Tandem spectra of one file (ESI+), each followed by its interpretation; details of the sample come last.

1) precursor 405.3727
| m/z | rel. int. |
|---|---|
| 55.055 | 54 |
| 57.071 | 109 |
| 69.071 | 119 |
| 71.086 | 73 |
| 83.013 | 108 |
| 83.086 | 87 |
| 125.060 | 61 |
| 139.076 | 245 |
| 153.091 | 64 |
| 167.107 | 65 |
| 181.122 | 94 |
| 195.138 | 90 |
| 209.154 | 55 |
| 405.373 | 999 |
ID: Small ions: 153.091 C9H13O2+, 139.076 C8H11O2+, 125.060 C7H9O2+. Collision energy 27.5.

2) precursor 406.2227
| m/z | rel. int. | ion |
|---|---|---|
| 79.055 | 100 | C6H7+ |
| 105.070 | 160 | C8H9+ |
| 107.050 | 999 | C7H7O+ |
| 107.086 | 132 | C8H11+ |
| 121.101 | 114 | C9H13+ |
| 133.065 | 154 | C9H9O+ |
| 133.101 | 155 | C10H13+ |
| 147.081 | 135 | C10H11O+ |
| 157.065 | 114 | C11H9O+ |
| 159.081 | 107 | C11H11O+ |
| 185.096 | 127 | C13H13O+ |
| 227.143 | 944 | C16H19O+ |
| 244.170 | 576 | C16H22NO+ |
| 406.223 | 357 | C22H32NO6+ precursor |
ID: Ion C22H32NO6+, likely [M+H]+ of C22H31NO6; structure open. Collision energy 27.5.

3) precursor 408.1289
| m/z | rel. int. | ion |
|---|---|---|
| 55.055 | 34 |  |
| 83.086 | 39 |  |
| 84.045 | 23 |  |
| 116.017 | 60 |  |
| 144.011 | 26 |  |
| 159.084 | 29 |  |
| 162.022 | 94 |  |
| 228.065 | 47 | C13H10NO3+ |
| 246.076 | 999 | C13H12NO4+ |
| 247.079 | 20 |  |
| 262.111 | 52 |  |
ID: Ion C19H22NO9+, likely [M+H]+ of C19H21NO9; structure open. Collision energy 27.5.

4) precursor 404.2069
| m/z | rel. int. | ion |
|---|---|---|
| 82.066 | 46 | C5H8N+ |
| 86.097 | 48 | C5H12N+ |
| 100.076 | 37 |  |
| 242.154 | 999 | C16H20NO+ |
| 404.207 | 283 | C22H30NO6+ precursor |
ID: Ion formula probably C22H30NO6+. Collision energy 27.5.

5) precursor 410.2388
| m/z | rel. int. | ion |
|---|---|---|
| 59.050 | 136 | C3H7O+ |
| 69.034 | 58 | C4H5O+ |
| 71.050 | 261 | C4H7O+ |
| 81.034 | 51 | C5H5O+ |
| 85.029 | 147 | C4H5O2+ |
| 87.045 | 153 | C4H7O2+ |
| 97.029 | 127 | C5H5O2+ |
| 105.055 | 92 | C4H9O3+ |
| 127.039 | 120 | C6H7O3+ |
| 127.112 | 999 | C8H15O+ |
| 145.049 | 46 | C6H9O4+ |
| 145.122 | 350 | C8H17O2+ |
| 153.019 | 66 | C7H5O4+ |
| 392.150 | 194 |  |
ID: Ion formula probably C18H36NO9+. Collision energy 27.5.

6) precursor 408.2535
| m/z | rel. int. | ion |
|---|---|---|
| 79.055 | 41 | C6H7+ |
| 89.060 | 29 |  |
| 95.050 | 24 |  |
| 103.055 | 32 |  |
| 105.070 | 999 | C8H9+ |
| 119.086 | 20 |  |
| 121.065 | 53 | C8H9O+ |
| 147.080 | 23 |  |
| 183.102 | 235 | C10H15O3+ |
| 209.133 | 21 |  |
ID: Ion formula probably C26H34NO3+. Collision energy 27.5.

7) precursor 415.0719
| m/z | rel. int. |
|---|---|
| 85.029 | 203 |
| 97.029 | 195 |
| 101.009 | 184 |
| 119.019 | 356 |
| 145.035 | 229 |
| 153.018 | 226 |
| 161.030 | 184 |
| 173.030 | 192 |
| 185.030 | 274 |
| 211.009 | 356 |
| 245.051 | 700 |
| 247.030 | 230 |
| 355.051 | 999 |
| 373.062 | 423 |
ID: Precursor loses C2H2O to 373.062, C2H4O2 to 355.051. Small ions: 153.018 C7H5O4+, 97.029 C5H5O2+, 85.029 C4H5O2+. Collision energy 27.5.

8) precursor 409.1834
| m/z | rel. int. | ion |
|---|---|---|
| 88.076 | 5 |  |
| 93.071 | 6 | C7H9+ |
| 135.117 | 5 | C10H15+ |
| 153.872 | 5 |  |
| 203.054 | 6 | C6H12NaO6+ |
| 211.170 | 9 | C13H23O2+ |
| 212.172 | 23 |  |
| 247.094 | 63 | C12H16NaO4+ |
| 247.131 | 28 | C13H20NaO3+ |
| 409.184 | 999 | C19H30NaO8+ precursor |
ID: Ion C19H30NaO8+, likely [M+Na]+ of C19H30O8; structure open. Collision energy 27.5.

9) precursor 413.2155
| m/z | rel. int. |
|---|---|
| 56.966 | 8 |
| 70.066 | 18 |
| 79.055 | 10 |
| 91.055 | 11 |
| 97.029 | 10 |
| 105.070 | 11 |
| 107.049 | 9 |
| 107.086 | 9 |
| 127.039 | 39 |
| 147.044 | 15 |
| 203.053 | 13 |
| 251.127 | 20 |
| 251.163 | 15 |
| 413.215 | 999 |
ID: Precursor loses C6H10O5 to 251.163. Small ions: 127.039 C6H7O3+, 107.049 C7H7O+, 105.070 C8H9+. Collision energy 27.5.

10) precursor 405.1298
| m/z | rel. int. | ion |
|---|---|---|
| 211.087 | 136 | C13H11N2O+ |
| 225.066 | 117 | C13H9N2O2+ |
| 239.082 | 277 | C14H11N2O2+ |
| 245.129 | 349 | C14H17N2O2+ |
| 253.097 | 219 | C15H13N2O2+ |
| 267.077 | 140 | C15H11N2O3+ |
| 271.107 | 142 | C15H15N2O3+ |
| 281.092 | 221 | C16H13N2O3+ |
| 299.103 | 357 | C16H15N2O4+ |
| 309.087 | 337 | C17H13N2O4+ loss of C2H8O4 |
| 327.098 | 569 | C17H15N2O5+ loss of C2H6O3 |
| 345.108 | 999 | C17H17N2O6+ loss of C2H4O2 |
| 373.103 | 592 | C18H17N2O7+ loss of CH4O |
| 405.130 | 234 | C19H21N2O8+ precursor |
ID: Ion C19H21N2O8+, likely [M+H]+ of C19H20N2O8; structure open. Collision energy 27.5.

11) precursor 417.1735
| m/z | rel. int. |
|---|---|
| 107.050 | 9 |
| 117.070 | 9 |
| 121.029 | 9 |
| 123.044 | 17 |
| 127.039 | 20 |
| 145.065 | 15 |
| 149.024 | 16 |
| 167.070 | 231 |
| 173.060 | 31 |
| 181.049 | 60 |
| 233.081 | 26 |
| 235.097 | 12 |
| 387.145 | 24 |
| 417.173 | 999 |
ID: Formula candidates: C23H29O5S+ (75% of fragment height). Small ions: 127.039 C6H7O3+, 123.044 C7H7O2+. Collision energy 27.5.

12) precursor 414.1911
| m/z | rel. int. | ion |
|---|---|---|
| 69.034 | 109 | C4H5O+ |
| 98.097 | 863 | C6H12N+ |
| 123.044 | 229 | C7H7O2+ |
| 124.112 | 999 | C8H14N+ |
| 125.024 | 62 | C6H5O3+ |
| 127.039 | 252 | C6H7O3+ |
| 128.042 | 98 |  |
| 147.044 | 102 | C9H7O2+ |
| 165.055 | 825 | C9H9O3+ |
| 207.065 | 36 |  |
| 262.143 | 35 |  |
| 270.068 | 35 |  |
| 317.102 | 296 | C17H17O6+ loss of C6H11N |
| 414.188 | 282 | C23H28NO6+ precursor |
ID: Ion formula probably C23H28NO6+. Collision energy 27.5.

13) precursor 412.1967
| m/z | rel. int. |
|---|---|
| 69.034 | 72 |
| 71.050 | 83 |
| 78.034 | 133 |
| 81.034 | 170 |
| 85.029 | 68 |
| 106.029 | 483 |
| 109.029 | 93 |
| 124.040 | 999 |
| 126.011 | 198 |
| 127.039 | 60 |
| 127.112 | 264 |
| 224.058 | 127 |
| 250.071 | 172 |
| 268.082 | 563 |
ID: Formula candidates: C20H30NO8+ (73% of fragment height). The first would be C20H26O8 as [M+NH4]+. Assuming C20H30NO8+: assigned ions: 268.082 C12H14NO6+, 250.071 C12H12NO5+, 127.112 C8H15O+, 127.039 C6H7O3+, 109.029 C6H5O2+, 85.029 C4H5O2+, 81.034 C5H5O+, 71.050 C4H7O+, 69.034 C4H5O+. Collision energy 27.5.

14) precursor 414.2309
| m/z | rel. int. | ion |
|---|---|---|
| 67.055 | 168 | C5H7+ |
| 69.071 | 264 | C5H9+ |
| 76.022 | 157 | C2H6NS+ |
| 79.055 | 126 | C6H7+ |
| 81.071 | 245 | C6H9+ |
| 91.055 | 143 | C7H7+ |
| 93.071 | 158 | C7H9+ |
| 95.086 | 143 | C7H11+ |
| 105.070 | 231 | C8H9+ |
| 107.086 | 139 | C8H11+ |
| 122.027 | 535 | C3H8NO2S+ |
| 133.101 | 140 | C10H13+ |
| 275.201 | 999 | C18H27O2+ |
| 293.211 | 469 | C18H29O3+ |
ID: Ion C21H36NO5S+, likely [M+H]+ of C21H35NO5S; structure open. Collision energy 27.5.

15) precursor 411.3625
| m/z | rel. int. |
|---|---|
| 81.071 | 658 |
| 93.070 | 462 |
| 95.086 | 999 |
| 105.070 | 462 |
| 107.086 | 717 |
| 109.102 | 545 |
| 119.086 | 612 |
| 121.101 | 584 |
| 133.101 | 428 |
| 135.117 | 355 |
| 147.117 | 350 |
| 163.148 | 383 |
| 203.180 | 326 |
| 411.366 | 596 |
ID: Small ions: 163.148 C12H19+, 147.117 C11H15+, 135.117 C10H15+, 133.101 C10H13+, 121.101 C9H13+, 119.086 C9H11+, 109.102 C8H13+, 107.086 C8H11+, 105.070 C8H9+, 95.086 C7H11+, 93.070 C7H9+. Collision energy 27.5.

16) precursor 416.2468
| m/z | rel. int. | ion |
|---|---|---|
| 67.055 | 247 | C5H7+ |
| 79.055 | 280 | C6H7+ |
| 81.071 | 293 | C6H9+ |
| 91.055 | 196 | C7H7+ |
| 93.070 | 430 | C7H9+ |
| 95.086 | 183 | C7H11+ |
| 105.070 | 141 | C8H9+ |
| 107.086 | 279 | C8H11+ |
| 121.101 | 148 | C9H13+ |
| 135.117 | 241 | C10H15+ |
| 149.132 | 137 | C11H17+ |
| 167.070 | 349 | C9H11O3+ |
| 181.050 | 164 | C9H9O4+ |
| 277.216 | 999 | C18H29O2+ |
ID: Ion C21H38NO5S+, likely [M+H]+ of C21H37NO5S; structure open. Collision energy 27.5.

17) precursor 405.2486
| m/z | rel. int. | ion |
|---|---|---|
| 69.071 | 639 | C5H9+ |
| 81.071 | 523 | C6H9+ |
| 91.055 | 484 | C7H7+ |
| 93.071 | 443 | C7H9+ |
| 95.086 | 577 | C7H11+ |
| 105.070 | 746 | C8H9+ |
| 107.086 | 441 | C8H11+ |
| 119.086 | 648 | C9H11+ |
| 131.086 | 459 | C10H11+ |
| 133.101 | 474 | C10H13+ |
| 137.060 | 479 | C8H9O2+ |
| 145.101 | 999 | C11H13+ |
| 157.101 | 493 | C12H13+ |
| 187.148 | 836 | C14H19+ |
ID: Ion formula probably C20H37O8+. Collision energy 27.5.

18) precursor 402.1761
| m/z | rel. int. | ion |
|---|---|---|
| 69.071 | 94 | C5H9+ |
| 69.966 | 22 |  |
| 81.034 | 20 |  |
| 85.029 | 21 |  |
| 86.097 | 999 | C5H12N+ |
| 97.029 | 20 |  |
| 109.029 | 43 | C6H5O2+ |
| 124.112 | 69 | C8H14N+ |
| 127.039 | 400 | C6H7O3+ |
| 132.102 | 30 |  |
| 248.149 | 26 |  |
| 258.134 | 36 |  |
| 276.144 | 76 | C12H22NO6+ |
ID: Ion formula probably C18H28NO9+. Collision energy 27.5.

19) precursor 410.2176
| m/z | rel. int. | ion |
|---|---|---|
| 53.039 | 29 |  |
| 67.055 | 39 |  |
| 84.081 | 199 | C5H10N+ |
| 85.029 | 29 |  |
| 95.050 | 27 |  |
| 105.034 | 999 | C7H5O+ |
| 126.128 | 125 | C8H16N+ |
| 153.018 | 80 | C7H5O4+ |
| 188.107 | 155 | C12H14NO+ |
| 230.154 | 270 | C15H20NO+ |
| 248.165 | 824 | C15H22NO2+ |
| 362.103 | 41 |  |
| 363.110 | 116 |  |
| 392.149 | 360 |  |
ID: Ion C21H32NO7+, likely [M+H]+ of C21H31NO7; structure open. Collision energy 27.5.

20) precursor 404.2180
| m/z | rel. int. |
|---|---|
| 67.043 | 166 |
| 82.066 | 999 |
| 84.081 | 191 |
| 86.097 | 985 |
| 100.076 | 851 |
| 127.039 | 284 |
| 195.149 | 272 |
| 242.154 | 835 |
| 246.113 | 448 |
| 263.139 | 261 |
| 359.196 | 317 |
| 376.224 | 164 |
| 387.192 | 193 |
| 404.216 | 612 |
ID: Precursor loses NH3 to 387.192, CO to 376.224, CH3NO to 359.196. Small ions: 127.039 C6H7O3+, 100.076 C5H10NO+, 84.081 C5H10N+. Often a marker: 84.081 (lysine or pipecolate immonium); isomers are possible. Collision energy 27.5.

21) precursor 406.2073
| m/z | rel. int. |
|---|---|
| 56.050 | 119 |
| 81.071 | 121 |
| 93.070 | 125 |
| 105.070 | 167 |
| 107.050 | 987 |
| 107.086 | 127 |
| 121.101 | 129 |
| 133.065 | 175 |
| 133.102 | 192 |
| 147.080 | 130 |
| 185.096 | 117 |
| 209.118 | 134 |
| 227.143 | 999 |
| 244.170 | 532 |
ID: Formula candidates: C18H32NO9+ (81% of fragment height). Assuming C18H32NO9+: fragments: 244.170 C16H22NO+, 227.143 C16H19O+, 209.118 C12H17O3+, 185.096 C13H13O+, 147.080 C10H11O+, 133.102 C10H13+, 133.065 C9H9O+, 121.101 C9H13+, 107.086 C8H11+, 107.050 C7H7O+, 105.070 C8H9+, 93.070 C7H9+, 81.071 C6H9+. Collision energy 27.5.

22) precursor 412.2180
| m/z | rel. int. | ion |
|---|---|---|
| 57.034 | 249 | C3H5O+ |
| 69.034 | 938 | C4H5O+ |
| 71.050 | 78 | C4H7O+ |
| 81.034 | 55 | C5H5O+ |
| 83.086 | 55 | C6H11+ |
| 85.029 | 937 | C4H5O2+ |
| 87.045 | 501 | C4H7O2+ |
| 97.029 | 802 | C5H5O2+ |
| 115.039 | 882 | C5H7O3+ |
| 127.039 | 144 | C6H7O3+ |
| 133.050 | 999 | C5H9O4+ |
| 145.050 | 210 | C6H9O4+ |
| 150.076 | 134 | C5H12NO4+ |
| 163.060 | 77 | C6H11O5+ |
ID: Tentatively CC(C)=CCCOC1OC(COC2OCC(O)(CO)C2O)C(O)C(O)C1O or a related isomer (C17H30O10, [M+NH4]+). Likely class: Fatty Acyls. Collision energy 27.5.

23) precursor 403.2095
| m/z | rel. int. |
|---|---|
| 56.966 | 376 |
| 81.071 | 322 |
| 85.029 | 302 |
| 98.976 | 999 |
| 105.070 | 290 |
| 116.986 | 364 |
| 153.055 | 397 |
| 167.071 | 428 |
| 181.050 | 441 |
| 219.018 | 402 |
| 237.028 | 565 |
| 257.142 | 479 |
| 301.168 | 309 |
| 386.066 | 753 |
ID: Small ions: 167.071 C9H11O3+, 153.055 C8H9O3+, 105.070 C8H9+. Collision energy 27.5.

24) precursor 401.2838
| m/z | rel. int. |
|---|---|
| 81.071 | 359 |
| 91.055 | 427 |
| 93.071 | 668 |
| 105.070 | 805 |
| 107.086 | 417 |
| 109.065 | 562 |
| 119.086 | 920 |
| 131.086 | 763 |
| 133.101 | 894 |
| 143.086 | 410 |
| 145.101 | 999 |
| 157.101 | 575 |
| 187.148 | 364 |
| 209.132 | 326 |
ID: Formula candidates: C29H37O+ (92% of fragment height). Assuming C29H37O+: main product ions: 209.132 C16H17+, 187.148 C14H19+, 157.101 C12H13+, 145.101 C11H13+, 143.086 C11H11+, 133.101 C10H13+, 131.086 C10H11+, 119.086 C9H11+, 109.065 C7H9O+, 107.086 C8H11+, 105.070 C8H9+, 93.071 C7H9+, 91.055 C7H7+, 81.071 C6H9+. Collision energy 27.5.

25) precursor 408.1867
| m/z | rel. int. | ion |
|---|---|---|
| 85.029 | 53 | C4H5O2+ |
| 91.055 | 20 |  |
| 127.039 | 43 | C6H7O3+ |
| 137.060 | 20 |  |
| 138.055 | 258 |  |
| 147.080 | 24 |  |
| 153.018 | 74 | C7H5O4+ |
| 167.070 | 999 | C9H11O3+ |
| 193.086 | 29 |  |
| 200.071 | 24 |  |
| 211.096 | 133 | C11H15O4+ |
| 228.066 | 21 |  |
| 229.106 | 81 |  |
| 246.076 | 701 |  |
ID: Ion formula probably C17H30NO10+. Collision energy 27.5.

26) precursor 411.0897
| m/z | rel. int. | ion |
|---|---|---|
| 69.034 | 16 | C4H5O+ |
| 81.034 | 18 | C5H5O+ |
| 85.029 | 21 | C4H5O2+ |
| 97.029 | 16 | C5H5O2+ |
| 107.049 | 24 | C7H7O+ |
| 124.112 | 39 |  |
| 127.039 | 28 | C6H7O3+ |
| 153.018 | 26 | C7H5O4+ |
| 249.038 | 15 | C10H10NaO6+ |
| 249.073 | 17 | C11H14NaO5+ |
| 249.095 | 15 |  |
| 277.034 | 26 | C13H9O7+ |
| 303.013 | 31 |  |
| 411.089 | 999 | C16H20NaO11+ precursor |
ID: Ion formula probably C16H20NaO11+. Collision energy 27.5.

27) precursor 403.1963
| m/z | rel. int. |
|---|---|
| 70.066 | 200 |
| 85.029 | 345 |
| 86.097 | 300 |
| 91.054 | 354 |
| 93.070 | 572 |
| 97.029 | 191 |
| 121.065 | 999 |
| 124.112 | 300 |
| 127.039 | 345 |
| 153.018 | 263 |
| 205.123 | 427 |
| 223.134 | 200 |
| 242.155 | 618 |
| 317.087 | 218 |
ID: Small ions: 127.039 C6H7O3+, 124.112 C8H14N+, 121.065 C8H9O+, 97.029 C5H5O2+, 93.070 C7H9+, 91.054 C7H7+, 86.097 C5H12N+. Often a marker: 91.054 (benzyl or tropylium), 86.097 (leucine or isoleucine immonium); isomers are possible. Collision energy 27.5.

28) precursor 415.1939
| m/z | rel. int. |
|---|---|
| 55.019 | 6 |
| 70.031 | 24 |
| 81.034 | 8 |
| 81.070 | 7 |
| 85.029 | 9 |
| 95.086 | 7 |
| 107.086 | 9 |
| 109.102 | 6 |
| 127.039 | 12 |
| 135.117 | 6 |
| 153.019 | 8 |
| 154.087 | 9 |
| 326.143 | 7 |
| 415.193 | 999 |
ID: Small ions: 154.087 C8H12NO2+, 135.117 C10H15+, 127.039 C6H7O3+, 107.086 C8H11+, 95.086 C7H11+, 85.029 C4H5O2+, 81.070 C6H9+, 81.034 C5H5O+. Collision energy 27.5.

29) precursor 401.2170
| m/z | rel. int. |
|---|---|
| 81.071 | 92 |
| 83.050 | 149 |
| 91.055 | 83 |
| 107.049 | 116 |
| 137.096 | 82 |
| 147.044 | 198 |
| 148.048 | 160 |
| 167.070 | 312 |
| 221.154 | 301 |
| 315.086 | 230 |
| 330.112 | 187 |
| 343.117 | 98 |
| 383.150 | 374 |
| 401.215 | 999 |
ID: Precursor loses C6H12O6 to 221.154. Small ions: 137.096 C9H13O+, 107.049 C7H7O+, 91.055 C7H7+, 83.050 C5H7O+. Often a marker: 91.055 (benzyl or tropylium); isomers are possible. Collision energy 27.5.

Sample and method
Source given for the study: Punica granatum
Acquired on: Q Exactive
Project: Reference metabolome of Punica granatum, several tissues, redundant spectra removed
